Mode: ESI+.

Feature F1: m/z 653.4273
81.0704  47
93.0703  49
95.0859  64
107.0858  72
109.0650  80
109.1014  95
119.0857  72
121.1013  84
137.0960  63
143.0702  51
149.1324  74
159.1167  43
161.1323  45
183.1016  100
Tentative composition C36H61O10+. Another ion of the same compound would help confirm this. RT = 645 s

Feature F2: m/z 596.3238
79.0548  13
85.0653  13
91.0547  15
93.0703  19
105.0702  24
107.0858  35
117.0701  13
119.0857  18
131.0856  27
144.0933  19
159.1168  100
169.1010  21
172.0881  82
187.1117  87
Fragments with one fitting formula: 169.1010 C13H13+, 159.1168 C12H15+, 131.0856 C10H11+, 107.0858 C8H11+, 105.0702 C8H9+. RT = 651 s

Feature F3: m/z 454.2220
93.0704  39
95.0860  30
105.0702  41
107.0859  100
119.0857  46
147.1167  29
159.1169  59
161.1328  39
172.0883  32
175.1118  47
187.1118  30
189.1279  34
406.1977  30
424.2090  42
Tentative composition C26H32NO6+. A better scan would help confirm this. RT = 657 s

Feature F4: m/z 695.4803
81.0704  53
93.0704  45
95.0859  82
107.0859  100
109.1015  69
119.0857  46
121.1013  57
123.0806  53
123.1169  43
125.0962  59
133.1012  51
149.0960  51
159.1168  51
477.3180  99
Fragments with one fitting formula: 125.0962 C8H13O+, 121.1013 C9H13+, 109.1015 C8H13+, 107.0859 C8H11+, 95.0859 C7H11+. RT = 653 s

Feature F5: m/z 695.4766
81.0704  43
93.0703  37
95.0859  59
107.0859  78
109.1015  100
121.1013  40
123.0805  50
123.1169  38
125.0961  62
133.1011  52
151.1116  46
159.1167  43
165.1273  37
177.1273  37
Fragments with one fitting formula: 133.1011 C10H13+, 125.0961 C8H13O+, 109.1015 C8H13+, 107.0859 C8H11+, 95.0859 C7H11+. RT = 663 s

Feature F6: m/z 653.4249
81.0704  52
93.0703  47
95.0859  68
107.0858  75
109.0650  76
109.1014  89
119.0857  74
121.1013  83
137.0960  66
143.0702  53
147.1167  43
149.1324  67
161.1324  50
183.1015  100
Tentative composition C36H61O10+. Another ion of the same compound would help confirm this. RT = 649 s

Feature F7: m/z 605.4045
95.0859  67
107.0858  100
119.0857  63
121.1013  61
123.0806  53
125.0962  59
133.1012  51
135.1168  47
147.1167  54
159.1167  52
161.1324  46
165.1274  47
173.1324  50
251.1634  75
Fragments: 107.0858 C8H11+, 95.0859 C7H11+. Likely formula C35H56O8 ([M+H]+, ion C35H57O8+). RT = 641 s

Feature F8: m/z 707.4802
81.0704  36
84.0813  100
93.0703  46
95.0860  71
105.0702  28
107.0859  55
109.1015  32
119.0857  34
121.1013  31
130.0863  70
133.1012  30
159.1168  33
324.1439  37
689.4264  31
Fragments with one fitting formula: 130.0863 C6H12NO2+, 107.0859 C8H11+, 95.0860 C7H11+, 93.0703 C7H9+, 84.0813 C5H10N+. Possible markers: 84.0813 (lysine or pipecolate immonium). RT = 662 s

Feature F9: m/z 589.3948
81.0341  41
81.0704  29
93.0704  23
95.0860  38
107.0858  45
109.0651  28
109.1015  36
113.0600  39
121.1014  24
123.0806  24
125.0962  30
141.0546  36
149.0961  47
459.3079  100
Fragments with one fitting formula: 149.0961 C10H13O+, 113.0600 C6H9O2+, 109.1015 C8H13+, 107.0858 C8H11+, 95.0860 C7H11+. RT = 639 s

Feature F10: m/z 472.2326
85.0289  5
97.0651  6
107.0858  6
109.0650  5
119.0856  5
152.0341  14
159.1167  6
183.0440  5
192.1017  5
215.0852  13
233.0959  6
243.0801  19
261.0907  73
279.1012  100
Tentative composition C26H34NO7+. Another ion of the same compound would help confirm this. RT = 653 s

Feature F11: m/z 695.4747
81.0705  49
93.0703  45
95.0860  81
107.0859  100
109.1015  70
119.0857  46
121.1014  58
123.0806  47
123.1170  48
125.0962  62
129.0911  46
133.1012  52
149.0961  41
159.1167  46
Tentative composition C39H67O10+. RT = 636 s.
Candidates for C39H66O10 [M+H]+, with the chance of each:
CC1CC(C)C(O)(CO)OC1C1CC(C)C(C2(C)CCC(C3(C)CC(C)C4(OC(CC5CCC(C)C(C(C)C(=O)O)O5)CCC4C)O3)O2)O1 0.05
COC1CC(CC2CCC(C)C(C(C)C(=O)O)O2)OC2(OC(C)(C3CCC(C)(C4OC(C5OC(O)C(C)CC5C)CC4C)O3)CC2C)C1C 0.05
CC(=CC(C)C(=O)O)CCC(O)CC1CC(O)C(C)C2(O1)OC(C)(C1CCC(C)(C3OC(C4OC(CO)C(C)CC4C)CC3C)O1)CC2C 0.04
something else 0.86

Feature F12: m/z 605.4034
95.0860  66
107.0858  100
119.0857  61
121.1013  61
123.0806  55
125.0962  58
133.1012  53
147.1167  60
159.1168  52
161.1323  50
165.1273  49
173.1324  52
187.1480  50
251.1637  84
Main product ions: 251.1637 C15H23O3+, 121.1013 C9H13+, 107.0858 C8H11+, 95.0860 C7H11+. Likely formula C35H56O8 ([M+H]+, ion C35H57O8+). RT = 650 s

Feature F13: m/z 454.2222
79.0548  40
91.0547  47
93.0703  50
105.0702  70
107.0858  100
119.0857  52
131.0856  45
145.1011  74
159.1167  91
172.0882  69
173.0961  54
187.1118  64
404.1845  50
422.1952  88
Tentative composition C26H32NO6+. RT = 644 s

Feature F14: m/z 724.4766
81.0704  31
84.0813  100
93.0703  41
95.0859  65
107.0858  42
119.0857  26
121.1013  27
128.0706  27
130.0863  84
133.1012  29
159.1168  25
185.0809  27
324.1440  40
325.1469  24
Fragments with one fitting formula: 130.0863 C6H12NO2+, 107.0858 C8H11+, 95.0859 C7H11+, 93.0703 C7H9+, 84.0813 C5H10N+. Possible markers: 84.0813 (lysine or pipecolate immonium). Candidate ion formulas, none certain: C36H71NO11P+ (100% of fragment height). RT = 653 s

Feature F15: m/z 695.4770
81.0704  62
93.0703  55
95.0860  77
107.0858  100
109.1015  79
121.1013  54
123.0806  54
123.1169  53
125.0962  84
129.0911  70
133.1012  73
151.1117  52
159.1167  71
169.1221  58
Fragments with one fitting formula: 133.1012 C10H13+, 125.0962 C8H13O+, 109.1015 C8H13+, 107.0858 C8H11+, 95.0860 C7H11+. Candidate ion formulas, none certain: C45H63N2O4+ (100% of fragment height). RT = 661 s

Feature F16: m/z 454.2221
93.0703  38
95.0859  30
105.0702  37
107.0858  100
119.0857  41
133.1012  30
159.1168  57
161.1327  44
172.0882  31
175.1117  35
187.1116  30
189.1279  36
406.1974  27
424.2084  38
Tentative composition C26H32NO6+. A better scan would help confirm this. RT = 657 s

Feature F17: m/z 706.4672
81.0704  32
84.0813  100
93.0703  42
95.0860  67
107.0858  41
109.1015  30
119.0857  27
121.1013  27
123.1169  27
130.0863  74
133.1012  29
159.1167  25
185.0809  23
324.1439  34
Candidate ion formulas, none certain: C43H64NO7+ (100% of fragment height). The first would be C43H63NO7 as [M+H]+. If C43H64NO7+: assigned ions: 130.0863 C6H12NO2+, 95.0860 C7H11+, 93.0703 C7H9+, 84.0813 C5H10N+. RT = 655 s

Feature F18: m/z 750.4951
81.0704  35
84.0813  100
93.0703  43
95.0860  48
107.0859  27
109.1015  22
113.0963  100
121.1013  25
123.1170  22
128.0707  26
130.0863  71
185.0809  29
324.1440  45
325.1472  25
Fragments with one fitting formula: 130.0863 C6H12NO2+, 113.0963 C7H13O+, 95.0860 C7H11+, 93.0703 C7H9+, 84.0813 C5H10N+. Possible markers: 84.0813 (lysine or pipecolate immonium). Candidate ion formulas, none certain: C45H68NO8+ (96% of fragment height). RT = 657 s

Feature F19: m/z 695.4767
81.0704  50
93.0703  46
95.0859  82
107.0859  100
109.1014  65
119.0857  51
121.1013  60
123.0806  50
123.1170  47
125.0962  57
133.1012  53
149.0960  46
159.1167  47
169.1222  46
Fragments with one fitting formula: 125.0962 C8H13O+, 121.1013 C9H13+, 109.1014 C8H13+, 107.0859 C8H11+, 95.0859 C7H11+. RT = 637 s

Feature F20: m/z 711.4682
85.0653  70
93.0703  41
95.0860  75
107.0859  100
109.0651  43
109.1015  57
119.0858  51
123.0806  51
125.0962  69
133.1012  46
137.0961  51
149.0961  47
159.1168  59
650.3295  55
Fragments with one fitting formula: 159.1168 C12H15+, 125.0962 C8H13O+, 107.0859 C8H11+, 95.0860 C7H11+, 85.0653 C5H9O+. RT = 658 s

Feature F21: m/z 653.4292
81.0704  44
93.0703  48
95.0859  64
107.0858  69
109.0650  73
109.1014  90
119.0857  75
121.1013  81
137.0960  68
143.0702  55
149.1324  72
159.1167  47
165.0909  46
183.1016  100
Fragments with one fitting formula: 149.1324 C11H17+, 121.1013 C9H13+, 119.0857 C9H11+, 109.1014 C8H13+, 109.0650 C7H9O+. Candidate ion formulas, none certain: C35H62N2O7P+ (100% of fragment height). RT = 644 s

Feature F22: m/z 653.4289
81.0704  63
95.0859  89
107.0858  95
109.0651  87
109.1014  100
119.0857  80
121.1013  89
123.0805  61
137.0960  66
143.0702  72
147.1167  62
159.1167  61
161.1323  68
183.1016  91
Fragments with one fitting formula: 121.1013 C9H13+, 109.1014 C8H13+, 109.0651 C7H9O+, 107.0858 C8H11+, 95.0859 C7H11+. Candidate ion formulas, none certain: C35H62N2O7P+ (96% of fragment height). RT = 638 s

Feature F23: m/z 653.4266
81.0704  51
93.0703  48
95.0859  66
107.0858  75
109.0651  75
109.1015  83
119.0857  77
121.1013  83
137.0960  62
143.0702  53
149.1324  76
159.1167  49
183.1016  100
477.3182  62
Tentative composition C36H61O10+. Another ion of the same compound would help confirm this. RT = 642 s

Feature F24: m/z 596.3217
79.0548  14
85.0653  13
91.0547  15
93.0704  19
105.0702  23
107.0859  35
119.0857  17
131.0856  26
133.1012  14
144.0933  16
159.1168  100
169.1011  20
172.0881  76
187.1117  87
Candidate ion formulas, none certain: C34H46NO8+ (100% of fragment height). The first would be C34H45NO8 as [M+H]+. If C34H46NO8+: main product ions: 187.1117 C13H15O+, 169.1011 C13H13+, 159.1168 C12H15+, 131.0856 C10H11+, 107.0859 C8H11+, 105.0702 C8H9+. RT = 652 s

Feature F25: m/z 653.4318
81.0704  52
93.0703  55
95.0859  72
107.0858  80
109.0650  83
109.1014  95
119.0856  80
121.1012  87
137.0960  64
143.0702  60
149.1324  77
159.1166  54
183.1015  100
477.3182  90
Fragments with one fitting formula: 121.1012 C9H13+, 119.0856 C9H11+, 109.1014 C8H13+, 109.0650 C7H9O+, 107.0858 C8H11+. RT = 641 s

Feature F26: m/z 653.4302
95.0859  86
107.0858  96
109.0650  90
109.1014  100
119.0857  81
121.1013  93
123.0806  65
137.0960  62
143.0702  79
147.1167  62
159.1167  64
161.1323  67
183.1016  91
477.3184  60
Fragments with one fitting formula: 121.1013 C9H13+, 109.1014 C8H13+, 109.0650 C7H9O+, 107.0858 C8H11+, 95.0859 C7H11+. Candidate ion formulas, none certain: C34H61N4O6S+ (100% of fragment height). RT = 638 s

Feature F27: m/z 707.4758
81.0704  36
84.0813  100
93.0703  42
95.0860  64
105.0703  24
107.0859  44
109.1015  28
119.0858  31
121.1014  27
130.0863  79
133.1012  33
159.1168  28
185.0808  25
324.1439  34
Fragments with one fitting formula: 130.0863 C6H12NO2+, 107.0859 C8H11+, 95.0860 C7H11+, 93.0703 C7H9+, 84.0813 C5H10N+. Possible markers: 84.0813 (lysine or pipecolate immonium). Candidate ion formulas, none certain: C39H68N2O7P+ (100% of fragment height). RT = 658 s

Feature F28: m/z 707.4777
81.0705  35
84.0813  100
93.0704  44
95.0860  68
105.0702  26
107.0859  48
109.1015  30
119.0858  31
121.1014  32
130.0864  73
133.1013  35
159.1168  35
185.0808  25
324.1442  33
Fragments with one fitting formula: 130.0864 C6H12NO2+, 107.0859 C8H11+, 95.0860 C7H11+, 93.0704 C7H9+, 84.0813 C5H10N+. Possible markers: 84.0813 (lysine or pipecolate immonium). Candidate ion formulas, none certain: C46H63N2O4+ (95% of fragment height). RT = 659 s

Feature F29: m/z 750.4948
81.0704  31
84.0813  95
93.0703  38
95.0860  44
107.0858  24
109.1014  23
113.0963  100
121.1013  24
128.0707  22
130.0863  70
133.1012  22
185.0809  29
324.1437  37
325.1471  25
Fragments with one fitting formula: 130.0863 C6H12NO2+, 113.0963 C7H13O+, 95.0860 C7H11+, 93.0703 C7H9+, 84.0813 C5H10N+. Possible markers: 84.0813 (lysine or pipecolate immonium). Candidate ion formulas, none certain: C45H68NO8+ (87% of fragment height). RT = 656 s

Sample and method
Species: Streptomyces sp. 11-1-2
MS platform: Q Exactive
Study design: Streptomyces sp. 11-1-2, a potato scab pathogen, was cultured on two nutrient-rich agar media to profile its specialized metabolites, including the phytotoxins nigericin and geldanamycin. Extracts from strain cultures were compared with medium-only controls.
Material: agar culture ethyl acetate extract
Genotype: wild type
Medium: yeast extract-malt extract-starch agar
Time: 14 days
Strain: 11-1-2
Study: Metabolomics of plant pathogen Streptomyces sp. 11-1-2
Accession: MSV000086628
